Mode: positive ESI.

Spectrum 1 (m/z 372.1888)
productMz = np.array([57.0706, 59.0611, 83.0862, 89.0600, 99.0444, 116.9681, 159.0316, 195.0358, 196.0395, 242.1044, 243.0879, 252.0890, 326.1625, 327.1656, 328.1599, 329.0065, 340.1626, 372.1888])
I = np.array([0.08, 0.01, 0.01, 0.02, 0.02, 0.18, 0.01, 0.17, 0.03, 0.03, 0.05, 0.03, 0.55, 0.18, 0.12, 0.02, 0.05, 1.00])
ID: Composition C18H27N3NaO4+; not identified further. This ion alone may not settle the call. tR 1.9 min.

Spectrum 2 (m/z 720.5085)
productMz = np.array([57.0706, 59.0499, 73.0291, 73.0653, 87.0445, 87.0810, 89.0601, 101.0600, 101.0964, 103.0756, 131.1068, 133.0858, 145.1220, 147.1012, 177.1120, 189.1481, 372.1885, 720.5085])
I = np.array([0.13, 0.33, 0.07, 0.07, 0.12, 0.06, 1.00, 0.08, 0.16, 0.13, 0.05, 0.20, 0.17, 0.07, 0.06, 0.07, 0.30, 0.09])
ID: Ion formula probably C34H74NO14+. tR 2.0 min.
Possible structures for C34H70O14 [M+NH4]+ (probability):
  CCCCOCCOCCOCCOCCOCCOCCOCCOCCOCCOCCOCCOCCOCCOCCCC (in silico) (0.07)
  CCCCOCCOCC(C)OCC(C)OCC(C)OCC(C)OCCOCCOCCOCCOCCOCCOCCOCCO (0.04)
  something else (0.89)
Peak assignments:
  57.0706 C4H9+
  59.0499 C3H7O+
  73.0291 C3H5O2+
  73.0653 C4H9O+
  87.0445 C4H7O2+
  87.0810 C5H11O+
  89.0601 C4H9O2+
  101.0600 C5H9O2+
  101.0964 C6H13O+
  103.0756 C5H11O2+
  131.1068 C7H15O2+
  133.0858 C6H13O3+
  145.1220 C8H17O2+
  147.1012 C7H15O3+
  177.1120 C8H17O4+
  189.1481 C10H21O3+
  720.5085 C34H74NO14+ (precursor)

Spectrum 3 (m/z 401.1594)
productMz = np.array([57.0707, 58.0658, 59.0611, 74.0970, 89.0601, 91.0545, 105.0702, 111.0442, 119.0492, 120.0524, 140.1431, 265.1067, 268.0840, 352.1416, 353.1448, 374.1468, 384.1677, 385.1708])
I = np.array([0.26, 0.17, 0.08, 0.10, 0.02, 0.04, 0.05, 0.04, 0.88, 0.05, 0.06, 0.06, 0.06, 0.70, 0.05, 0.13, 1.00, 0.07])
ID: Composition C22H25O7+; not identified further. This scan alone may not settle the call. Much of the strong signal is not assigned to this ion. tR 2.0 min.

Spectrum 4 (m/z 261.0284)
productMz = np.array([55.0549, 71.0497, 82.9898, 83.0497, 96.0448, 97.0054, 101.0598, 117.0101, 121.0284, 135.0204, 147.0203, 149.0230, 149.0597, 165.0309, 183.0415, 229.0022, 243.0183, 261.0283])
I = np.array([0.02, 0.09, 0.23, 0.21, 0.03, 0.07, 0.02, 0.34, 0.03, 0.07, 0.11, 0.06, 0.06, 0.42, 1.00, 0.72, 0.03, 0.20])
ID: Likely calcium adduct ion: CaC8H13O7+. tR 2.0 min.

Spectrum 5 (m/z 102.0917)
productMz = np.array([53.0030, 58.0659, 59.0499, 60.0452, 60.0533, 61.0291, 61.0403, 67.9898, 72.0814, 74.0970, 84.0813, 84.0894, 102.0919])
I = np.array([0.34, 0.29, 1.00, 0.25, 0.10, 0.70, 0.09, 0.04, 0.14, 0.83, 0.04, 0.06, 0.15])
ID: Ion formula probably C5H12NO+. tR 2.0 min.
Peak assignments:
  58.0659 C3H8N+ (C2H4O lost)
  59.0499 C3H7O+ (C2H5N lost)
  60.0452 C2H6NO+ (C3H6 lost)
  72.0814 C4H10N+ (CH2O lost)
  74.0970 C4H12N+ (CO lost)
  84.0813 C5H10N+ (H2O lost)
  102.0919 C5H12NO+ (precursor)

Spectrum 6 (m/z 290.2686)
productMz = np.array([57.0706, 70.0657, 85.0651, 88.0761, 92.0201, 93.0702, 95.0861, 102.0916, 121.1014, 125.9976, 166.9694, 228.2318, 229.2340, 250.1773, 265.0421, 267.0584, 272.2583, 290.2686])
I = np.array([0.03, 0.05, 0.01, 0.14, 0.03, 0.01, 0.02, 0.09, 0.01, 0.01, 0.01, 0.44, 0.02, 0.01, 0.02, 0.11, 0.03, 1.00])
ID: Composition C16H36NO3+; not identified further. tR 2.0 min.

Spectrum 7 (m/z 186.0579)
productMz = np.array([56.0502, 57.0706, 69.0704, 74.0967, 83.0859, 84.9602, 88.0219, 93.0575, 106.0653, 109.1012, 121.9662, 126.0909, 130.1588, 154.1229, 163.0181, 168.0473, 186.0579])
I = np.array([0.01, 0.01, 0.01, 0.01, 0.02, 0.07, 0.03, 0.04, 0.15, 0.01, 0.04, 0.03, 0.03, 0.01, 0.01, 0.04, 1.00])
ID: Ion formula probably C8H12NO2S+. tR 2.0 min.
Peak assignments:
  57.0706 C4H9+
  83.0859 C6H11+
  88.0219 C3H6NS+ (C5H6O2 lost)
  93.0575 C6H7N+•
  106.0653 C7H8N+ (CH4O2S lost)
  126.0909 C7H12NO+ (COS lost)
  168.0473 C8H10NOS+ (H2O lost)
  186.0579 C8H12NO2S+ (precursor)

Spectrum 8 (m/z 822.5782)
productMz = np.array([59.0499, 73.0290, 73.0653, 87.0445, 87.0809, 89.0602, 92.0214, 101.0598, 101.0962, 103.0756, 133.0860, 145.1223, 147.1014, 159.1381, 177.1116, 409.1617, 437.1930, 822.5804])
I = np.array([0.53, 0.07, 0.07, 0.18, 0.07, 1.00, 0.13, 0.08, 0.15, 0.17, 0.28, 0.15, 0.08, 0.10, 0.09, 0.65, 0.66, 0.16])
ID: Small ions: 159.1381 C9H19O2+, 145.1223 C8H17O2+, 133.0860 C6H13O3+, 103.0756 C5H11O2+, 101.0962 C6H13O+, 101.0598 C5H9O2+, 89.0602 C4H9O2+, 87.0809 C5H11O+, 87.0445 C4H7O2+, 73.0653 C4H9O+, 73.0290 C3H5O2+. tR 2.0 min.

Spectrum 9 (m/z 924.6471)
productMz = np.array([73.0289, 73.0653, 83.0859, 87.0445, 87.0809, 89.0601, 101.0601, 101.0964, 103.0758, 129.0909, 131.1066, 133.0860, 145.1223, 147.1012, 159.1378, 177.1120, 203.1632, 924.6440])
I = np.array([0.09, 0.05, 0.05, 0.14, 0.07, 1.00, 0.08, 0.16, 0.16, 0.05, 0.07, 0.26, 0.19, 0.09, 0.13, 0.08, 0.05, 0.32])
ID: Ion formula probably C44H94NO18+. tR 2.0 min.
Peak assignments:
  73.0289 C3H5O2+
  73.0653 C4H9O+
  83.0859 C6H11+
  87.0445 C4H7O2+
  87.0809 C5H11O+
  89.0601 C4H9O2+
  101.0601 C5H9O2+
  101.0964 C6H13O+
  103.0758 C5H11O2+
  129.0909 C7H13O2+
  131.1066 C7H15O2+
  133.0860 C6H13O3+
  145.1223 C8H17O2+
  147.1012 C7H15O3+
  159.1378 C9H19O2+
  177.1120 C8H17O4+
  924.6440 C44H94NO18+ (precursor)

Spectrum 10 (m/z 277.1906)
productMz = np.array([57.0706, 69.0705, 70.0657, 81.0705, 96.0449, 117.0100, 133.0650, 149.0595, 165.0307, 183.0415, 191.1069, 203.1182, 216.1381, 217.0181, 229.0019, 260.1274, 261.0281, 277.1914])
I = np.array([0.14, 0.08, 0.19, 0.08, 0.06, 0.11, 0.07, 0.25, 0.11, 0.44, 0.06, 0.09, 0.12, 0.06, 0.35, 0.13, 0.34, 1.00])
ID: Ion formula probably C16H25N2O2+. This ion alone may not settle the call. tR 2.0 min.

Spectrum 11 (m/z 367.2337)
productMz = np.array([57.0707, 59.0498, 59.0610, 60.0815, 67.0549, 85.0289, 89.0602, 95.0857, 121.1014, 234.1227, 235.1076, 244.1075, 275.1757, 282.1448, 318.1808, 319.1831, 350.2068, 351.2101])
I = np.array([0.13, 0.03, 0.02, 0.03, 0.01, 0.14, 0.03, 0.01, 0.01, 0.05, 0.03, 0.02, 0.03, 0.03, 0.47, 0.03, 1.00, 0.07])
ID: Ion formula probably C18H31N4O4+. tR 2.0 min.

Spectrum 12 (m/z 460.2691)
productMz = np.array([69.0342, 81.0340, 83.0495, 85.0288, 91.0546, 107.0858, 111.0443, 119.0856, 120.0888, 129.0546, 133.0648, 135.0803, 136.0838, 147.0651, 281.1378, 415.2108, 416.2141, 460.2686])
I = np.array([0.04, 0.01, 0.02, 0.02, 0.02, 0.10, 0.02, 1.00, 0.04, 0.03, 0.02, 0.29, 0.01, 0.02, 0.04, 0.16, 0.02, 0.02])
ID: Small ions: 119.0856 C9H11+, 107.0858 C8H11+. tR 2.0 min.

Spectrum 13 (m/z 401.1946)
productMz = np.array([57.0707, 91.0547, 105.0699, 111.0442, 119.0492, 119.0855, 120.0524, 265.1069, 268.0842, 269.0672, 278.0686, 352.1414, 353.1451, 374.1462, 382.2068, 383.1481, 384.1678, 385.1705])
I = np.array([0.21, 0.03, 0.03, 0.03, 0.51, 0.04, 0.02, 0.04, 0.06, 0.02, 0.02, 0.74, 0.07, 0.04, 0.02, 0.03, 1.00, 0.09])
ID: Reads as metal adduct ion. tR 2.0 min.

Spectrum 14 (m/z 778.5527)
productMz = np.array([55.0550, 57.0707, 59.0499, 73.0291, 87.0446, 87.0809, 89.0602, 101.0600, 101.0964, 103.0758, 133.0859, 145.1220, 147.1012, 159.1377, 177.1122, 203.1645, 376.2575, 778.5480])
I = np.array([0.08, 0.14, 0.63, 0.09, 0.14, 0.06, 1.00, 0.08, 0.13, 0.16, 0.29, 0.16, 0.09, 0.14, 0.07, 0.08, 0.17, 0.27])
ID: Small ions: 133.0859 C6H13O3+, 103.0758 C5H11O2+, 101.0964 C6H13O+, 101.0600 C5H9O2+, 89.0602 C4H9O2+, 87.0809 C5H11O+, 87.0446 C4H7O2+, 73.0291 C3H5O2+. tR 2.0 min.

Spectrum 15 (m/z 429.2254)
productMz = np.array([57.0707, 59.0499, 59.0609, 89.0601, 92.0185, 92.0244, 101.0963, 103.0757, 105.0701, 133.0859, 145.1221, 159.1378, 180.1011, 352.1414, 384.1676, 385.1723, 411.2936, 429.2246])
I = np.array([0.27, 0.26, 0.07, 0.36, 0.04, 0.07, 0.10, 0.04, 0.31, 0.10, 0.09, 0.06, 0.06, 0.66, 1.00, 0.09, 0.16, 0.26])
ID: Small ions: 133.0859 C6H13O3+, 105.0701 C8H9+, 101.0963 C6H13O+, 92.0244 C4H2N3+, 89.0601 C4H9O2+, 59.0609 C2H7N2+. tR 2.0 min.

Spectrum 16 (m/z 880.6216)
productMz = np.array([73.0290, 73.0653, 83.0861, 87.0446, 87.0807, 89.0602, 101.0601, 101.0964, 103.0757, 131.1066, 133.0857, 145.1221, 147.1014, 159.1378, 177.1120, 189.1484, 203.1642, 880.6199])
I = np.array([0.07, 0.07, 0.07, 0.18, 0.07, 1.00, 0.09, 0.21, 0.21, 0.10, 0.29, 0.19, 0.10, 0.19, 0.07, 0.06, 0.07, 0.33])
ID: Small ions: 131.1066 C7H15O2+, 103.0757 C5H11O2+, 101.0964 C6H13O+, 101.0601 C5H9O2+, 89.0602 C4H9O2+, 87.0807 C5H11O+, 87.0446 C4H7O2+, 83.0861 C6H11+, 73.0653 C4H9O+, 73.0290 C3H5O2+. tR 2.0 min.

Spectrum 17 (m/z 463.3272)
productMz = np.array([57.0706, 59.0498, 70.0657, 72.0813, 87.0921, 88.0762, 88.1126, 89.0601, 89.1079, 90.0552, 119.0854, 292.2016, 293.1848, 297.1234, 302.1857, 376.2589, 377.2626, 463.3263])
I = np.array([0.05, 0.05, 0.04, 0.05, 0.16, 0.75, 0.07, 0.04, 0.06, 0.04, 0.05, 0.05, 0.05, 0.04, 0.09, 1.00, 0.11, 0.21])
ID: Small ions: 119.0854 C9H11+, 89.1079 C4H13N2+, 88.1126 C5H14N+, 88.0762 C4H10NO+, 87.0921 C4H11N2+, 72.0813 C4H10N+. tR 2.0 min.

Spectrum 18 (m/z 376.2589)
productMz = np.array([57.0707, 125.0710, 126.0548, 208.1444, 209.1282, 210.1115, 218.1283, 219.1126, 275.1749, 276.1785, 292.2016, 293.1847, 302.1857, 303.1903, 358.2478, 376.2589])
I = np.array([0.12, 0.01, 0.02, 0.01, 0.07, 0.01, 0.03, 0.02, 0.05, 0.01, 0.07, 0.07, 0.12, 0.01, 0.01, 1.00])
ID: Likely CC(C)(C)C(=O)Nc1cc(NC(=O)C(C)(C)C)cc(NC(=O)C(C)(C)C)c1 (C21H33N3O3, [M+H]+). tR 2.0 min.

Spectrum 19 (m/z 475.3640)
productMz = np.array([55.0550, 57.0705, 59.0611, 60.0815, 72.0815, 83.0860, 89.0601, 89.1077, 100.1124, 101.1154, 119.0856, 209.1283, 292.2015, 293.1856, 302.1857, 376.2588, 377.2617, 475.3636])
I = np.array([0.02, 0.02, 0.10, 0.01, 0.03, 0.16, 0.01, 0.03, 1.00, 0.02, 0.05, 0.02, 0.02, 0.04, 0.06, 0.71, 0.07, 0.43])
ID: Small ions: 100.1124 C6H14N+, 83.0860 C6H11+. tR 2.0 min.

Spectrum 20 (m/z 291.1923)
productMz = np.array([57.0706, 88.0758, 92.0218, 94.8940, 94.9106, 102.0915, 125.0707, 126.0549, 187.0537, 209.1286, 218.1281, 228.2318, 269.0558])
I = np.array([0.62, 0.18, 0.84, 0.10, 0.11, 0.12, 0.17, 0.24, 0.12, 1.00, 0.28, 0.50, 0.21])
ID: Small ions: 102.0915 C5H12NO+, 88.0758 C4H10NO+. tR 2.0 min.

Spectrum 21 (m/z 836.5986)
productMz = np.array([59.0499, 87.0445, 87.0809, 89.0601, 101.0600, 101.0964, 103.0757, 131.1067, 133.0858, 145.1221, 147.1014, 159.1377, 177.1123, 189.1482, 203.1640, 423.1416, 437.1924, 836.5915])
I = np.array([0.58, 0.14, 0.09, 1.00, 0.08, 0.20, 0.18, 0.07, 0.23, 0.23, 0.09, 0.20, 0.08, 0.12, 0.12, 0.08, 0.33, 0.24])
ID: Small ions: 133.0858 C6H13O3+, 131.1067 C7H15O2+, 103.0757 C5H11O2+, 101.0964 C6H13O+, 101.0600 C5H9O2+, 89.0601 C4H9O2+, 87.0809 C5H11O+, 87.0445 C4H7O2+. tR 2.1 min.

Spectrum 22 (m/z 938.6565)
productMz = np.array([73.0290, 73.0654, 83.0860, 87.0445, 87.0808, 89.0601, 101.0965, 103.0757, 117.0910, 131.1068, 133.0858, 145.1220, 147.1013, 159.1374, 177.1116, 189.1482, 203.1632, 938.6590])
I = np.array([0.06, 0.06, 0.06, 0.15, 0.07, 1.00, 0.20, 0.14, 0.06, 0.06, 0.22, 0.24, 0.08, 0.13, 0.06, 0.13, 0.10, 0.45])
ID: Small ions: 131.1068 C7H15O2+, 117.0910 C6H13O2+, 103.0757 C5H11O2+, 101.0965 C6H13O+, 89.0601 C4H9O2+, 87.0808 C5H11O+, 87.0445 C4H7O2+, 83.0860 C6H11+, 73.0654 C4H9O+, 73.0290 C3H5O2+. tR 2.1 min.

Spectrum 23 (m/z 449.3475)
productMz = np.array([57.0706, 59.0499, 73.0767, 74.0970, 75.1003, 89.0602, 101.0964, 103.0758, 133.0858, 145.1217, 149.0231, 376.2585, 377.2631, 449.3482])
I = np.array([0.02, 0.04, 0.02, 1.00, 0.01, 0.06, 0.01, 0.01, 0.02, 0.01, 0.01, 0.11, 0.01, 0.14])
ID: Small ions: 89.0602 C4H9O2+, 74.0970 C4H12N+. tR 2.1 min.

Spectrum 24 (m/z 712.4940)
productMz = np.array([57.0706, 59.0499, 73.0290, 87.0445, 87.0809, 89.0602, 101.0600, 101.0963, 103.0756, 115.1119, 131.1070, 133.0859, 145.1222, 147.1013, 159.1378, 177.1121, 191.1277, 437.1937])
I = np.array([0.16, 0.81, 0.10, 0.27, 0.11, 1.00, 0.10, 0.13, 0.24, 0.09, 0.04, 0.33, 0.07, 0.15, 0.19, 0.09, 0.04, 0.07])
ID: Small ions: 145.1222 C8H17O2+, 133.0859 C6H13O3+, 115.1119 C7H15O+, 103.0756 C5H11O2+, 101.0963 C6H13O+, 101.0600 C5H9O2+, 89.0602 C4H9O2+, 87.0809 C5H11O+, 87.0445 C4H7O2+, 73.0290 C3H5O2+. tR 2.1 min.

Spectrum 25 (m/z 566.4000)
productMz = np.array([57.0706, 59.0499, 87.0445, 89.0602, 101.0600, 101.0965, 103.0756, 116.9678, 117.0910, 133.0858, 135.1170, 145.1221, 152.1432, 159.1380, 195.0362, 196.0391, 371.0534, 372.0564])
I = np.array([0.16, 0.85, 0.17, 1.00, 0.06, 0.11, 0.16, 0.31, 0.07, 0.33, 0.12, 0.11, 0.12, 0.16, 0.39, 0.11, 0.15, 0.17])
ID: Small ions: 159.1380 C9H19O2+, 135.1170 C10H15+, 133.0858 C6H13O3+, 117.0910 C6H13O2+, 103.0756 C5H11O2+, 101.0965 C6H13O+, 101.0600 C5H9O2+, 89.0602 C4H9O2+, 87.0445 C4H7O2+, 57.0706 C4H9+. tR 2.1 min.

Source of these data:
Species: Homo sapiens
Instrument: Q-Exactive MS
Study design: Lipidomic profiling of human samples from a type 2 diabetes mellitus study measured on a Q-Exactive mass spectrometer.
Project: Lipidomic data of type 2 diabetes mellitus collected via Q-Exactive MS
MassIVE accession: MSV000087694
